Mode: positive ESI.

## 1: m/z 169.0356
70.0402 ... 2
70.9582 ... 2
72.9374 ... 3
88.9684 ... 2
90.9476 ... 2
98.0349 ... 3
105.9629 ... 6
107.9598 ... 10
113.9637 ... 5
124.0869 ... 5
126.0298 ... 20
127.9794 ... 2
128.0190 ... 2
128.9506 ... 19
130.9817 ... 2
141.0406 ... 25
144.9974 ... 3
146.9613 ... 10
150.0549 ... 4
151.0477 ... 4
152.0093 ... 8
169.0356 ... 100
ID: [M+H]+ of C5H4N4O3, probably Uric acid, O=c1[nH]c(=O)c2[nH]c(O)nc2[nH]1. Eluted at 0.3 min.

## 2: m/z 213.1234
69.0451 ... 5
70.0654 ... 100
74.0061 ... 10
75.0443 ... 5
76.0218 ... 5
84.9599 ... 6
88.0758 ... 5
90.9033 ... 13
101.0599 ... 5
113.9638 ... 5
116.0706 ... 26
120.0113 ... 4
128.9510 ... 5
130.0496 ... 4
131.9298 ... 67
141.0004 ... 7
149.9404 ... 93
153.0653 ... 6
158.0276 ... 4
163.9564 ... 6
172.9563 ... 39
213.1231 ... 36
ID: Composition C10H17N2O3+; not identified further. This scan alone may not settle the call. Much of the strong signal is not assigned to this ion. Eluted at 0.4 min.

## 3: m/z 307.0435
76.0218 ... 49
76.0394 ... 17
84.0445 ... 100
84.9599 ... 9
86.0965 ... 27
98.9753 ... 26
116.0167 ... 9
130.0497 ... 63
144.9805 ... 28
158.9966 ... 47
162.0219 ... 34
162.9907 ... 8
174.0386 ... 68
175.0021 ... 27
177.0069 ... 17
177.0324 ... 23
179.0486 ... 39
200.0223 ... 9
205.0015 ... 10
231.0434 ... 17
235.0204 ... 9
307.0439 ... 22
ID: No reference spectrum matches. No confident formula. Neutral losses: C5H8O4 to 175.0021. By mass alone: 130.0497 C5H8NO3+, 86.0965 C5H12N+, 84.0445 C4H6NO+, 76.0394 C2H6NO2+. Commonly read as 86.0965 (leucine or isoleucine immonium), 84.0445 (glutamate or glutamine fragment), though other structures fit. Eluted at 0.4 min.

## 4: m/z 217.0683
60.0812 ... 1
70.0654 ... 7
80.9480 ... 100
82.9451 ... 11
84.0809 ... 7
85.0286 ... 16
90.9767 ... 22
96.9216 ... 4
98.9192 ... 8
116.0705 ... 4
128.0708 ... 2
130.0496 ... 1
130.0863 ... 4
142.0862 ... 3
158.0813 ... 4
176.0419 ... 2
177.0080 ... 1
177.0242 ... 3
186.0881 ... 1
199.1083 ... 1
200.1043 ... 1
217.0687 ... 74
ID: Likely inorganic or metal-containing ion. This scan alone may not settle the call. (p = 0.78). Eluted at 0.3 min.

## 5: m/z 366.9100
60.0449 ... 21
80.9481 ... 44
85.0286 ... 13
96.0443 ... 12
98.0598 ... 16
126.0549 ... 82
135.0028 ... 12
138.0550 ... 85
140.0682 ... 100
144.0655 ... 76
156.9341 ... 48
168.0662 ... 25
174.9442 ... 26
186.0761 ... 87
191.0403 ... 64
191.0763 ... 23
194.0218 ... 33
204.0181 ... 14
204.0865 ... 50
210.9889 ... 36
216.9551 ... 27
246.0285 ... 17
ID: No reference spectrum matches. No confident formula. By mass alone: 144.0655 C6H10NO3+, 138.0550 C7H8NO2+, 126.0549 C6H8NO2+, 96.0443 C5H6NO+, 85.0286 C4H5O2+, 60.0449 C2H6NO+. Eluted at 0.3 min.

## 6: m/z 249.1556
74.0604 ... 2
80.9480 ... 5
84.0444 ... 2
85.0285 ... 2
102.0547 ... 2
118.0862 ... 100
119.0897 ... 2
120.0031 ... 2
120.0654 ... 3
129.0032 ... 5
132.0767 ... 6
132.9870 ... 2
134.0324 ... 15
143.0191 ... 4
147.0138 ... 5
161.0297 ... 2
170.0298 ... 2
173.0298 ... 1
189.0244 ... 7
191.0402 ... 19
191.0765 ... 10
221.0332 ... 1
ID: Ion formula probably C9H21N4O4+. Another ion of the same compound would help confirm this. (p = 0.87). Eluted at 0.3 min.
Peak assignments: 118.0862 C5H12NO2+; 132.0767 C4H10N3O2+

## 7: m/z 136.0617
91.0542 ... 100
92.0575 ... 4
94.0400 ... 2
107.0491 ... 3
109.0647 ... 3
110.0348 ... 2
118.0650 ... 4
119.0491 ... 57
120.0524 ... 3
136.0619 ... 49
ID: Composition C5H6N5+; not identified further. Much of the strong signal is not assigned to this ion. Eluted at 0.3 min.

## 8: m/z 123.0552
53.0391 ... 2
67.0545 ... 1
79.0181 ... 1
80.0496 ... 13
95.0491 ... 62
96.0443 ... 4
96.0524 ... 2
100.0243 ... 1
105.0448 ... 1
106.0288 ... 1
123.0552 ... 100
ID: Composition C6H7N2O+; not identified further. Eluted at 0.3 min.

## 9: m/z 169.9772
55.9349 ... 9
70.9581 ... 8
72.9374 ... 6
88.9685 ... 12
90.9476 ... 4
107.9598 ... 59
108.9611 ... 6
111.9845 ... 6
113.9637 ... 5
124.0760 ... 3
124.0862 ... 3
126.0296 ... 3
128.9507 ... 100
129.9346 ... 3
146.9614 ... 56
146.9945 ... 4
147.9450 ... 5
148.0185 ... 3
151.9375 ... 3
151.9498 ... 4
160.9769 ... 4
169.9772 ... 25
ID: Likely inorganic or metal-containing ion. (p = 0.80). Eluted at 0.4 min.

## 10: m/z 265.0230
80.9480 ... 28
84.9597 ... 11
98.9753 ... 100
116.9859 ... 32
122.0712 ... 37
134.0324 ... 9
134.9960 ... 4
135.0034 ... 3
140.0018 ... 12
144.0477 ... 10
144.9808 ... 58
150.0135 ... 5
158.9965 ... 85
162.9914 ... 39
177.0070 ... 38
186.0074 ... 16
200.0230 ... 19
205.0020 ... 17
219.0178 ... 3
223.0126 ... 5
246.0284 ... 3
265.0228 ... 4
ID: Likely calcium adduct ion: CaC7H13O8+. (p = 0.92). Eluted at 0.3 min.

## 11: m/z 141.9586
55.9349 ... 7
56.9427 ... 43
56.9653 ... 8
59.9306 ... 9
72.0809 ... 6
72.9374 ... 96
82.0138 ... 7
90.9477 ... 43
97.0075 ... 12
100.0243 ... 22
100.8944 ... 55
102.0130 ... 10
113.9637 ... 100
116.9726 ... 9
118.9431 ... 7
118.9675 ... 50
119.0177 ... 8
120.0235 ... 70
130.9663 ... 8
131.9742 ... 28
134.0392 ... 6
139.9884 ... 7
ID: Likely inorganic or metal-containing ion. (p = 0.80). Eluted at 0.4 min.

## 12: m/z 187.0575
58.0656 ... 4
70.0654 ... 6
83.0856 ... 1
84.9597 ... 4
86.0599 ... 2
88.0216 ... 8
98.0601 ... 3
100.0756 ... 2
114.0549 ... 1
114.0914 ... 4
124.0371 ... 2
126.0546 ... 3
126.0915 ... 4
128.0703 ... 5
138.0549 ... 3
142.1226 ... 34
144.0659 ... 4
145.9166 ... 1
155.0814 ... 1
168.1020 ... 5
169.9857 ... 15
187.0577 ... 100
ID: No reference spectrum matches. No confident formula. Eluted at 0.3 min.

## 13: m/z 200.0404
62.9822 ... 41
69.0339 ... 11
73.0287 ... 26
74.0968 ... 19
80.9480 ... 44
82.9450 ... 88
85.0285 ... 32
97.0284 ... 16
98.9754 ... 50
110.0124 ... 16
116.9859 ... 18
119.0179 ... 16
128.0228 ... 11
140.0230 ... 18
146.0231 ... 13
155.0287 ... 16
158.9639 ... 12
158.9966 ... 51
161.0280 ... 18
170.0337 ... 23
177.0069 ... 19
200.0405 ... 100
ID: Likely inorganic or metal-containing ion. This scan alone may not settle the call. (p = 0.78). Eluted at 0.3 min.

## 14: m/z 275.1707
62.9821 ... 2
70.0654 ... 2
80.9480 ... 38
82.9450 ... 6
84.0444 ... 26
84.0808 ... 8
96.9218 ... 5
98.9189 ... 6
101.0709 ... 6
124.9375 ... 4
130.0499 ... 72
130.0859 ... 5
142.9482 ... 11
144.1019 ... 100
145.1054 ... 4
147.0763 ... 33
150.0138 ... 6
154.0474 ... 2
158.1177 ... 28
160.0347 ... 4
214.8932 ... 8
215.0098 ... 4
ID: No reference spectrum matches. No confident formula. By mass alone: 158.1177 C8H16NO2+, 147.0763 C5H11N2O3+, 144.1019 C7H14NO2+, 130.0499 C5H8NO3+, 101.0709 C4H9N2O+, 84.0808 C5H10N+, 84.0444 C4H6NO+. Commonly read as 84.0444 (glutamate or glutamine fragment), though other structures fit. Eluted at 0.3 min.

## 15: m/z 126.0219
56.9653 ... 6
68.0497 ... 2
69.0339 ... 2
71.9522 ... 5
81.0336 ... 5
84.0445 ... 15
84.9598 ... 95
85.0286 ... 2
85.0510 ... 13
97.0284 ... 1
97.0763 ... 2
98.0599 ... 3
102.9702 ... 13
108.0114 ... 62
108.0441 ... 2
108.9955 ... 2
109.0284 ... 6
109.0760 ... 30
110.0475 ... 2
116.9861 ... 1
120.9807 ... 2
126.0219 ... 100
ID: [M+H]+ of C2H7NO3S: Taurine, NCCS(=O)(=O)O. Eluted at 0.3 min.

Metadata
Organism: Mus musculus
Instrument: Q Exactive
Study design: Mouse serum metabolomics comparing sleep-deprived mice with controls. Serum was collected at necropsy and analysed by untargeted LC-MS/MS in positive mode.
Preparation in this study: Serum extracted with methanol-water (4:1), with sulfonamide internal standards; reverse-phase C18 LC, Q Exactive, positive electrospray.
Strain: C57BL/6N
Extract: methanol-water (4:1)
Material: serum
Treatment: sleep deprivation
Method: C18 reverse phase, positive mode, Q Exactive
Project: ONR Primary - plasma
Keywords: sleep, GNPS, plasma, metabolomics
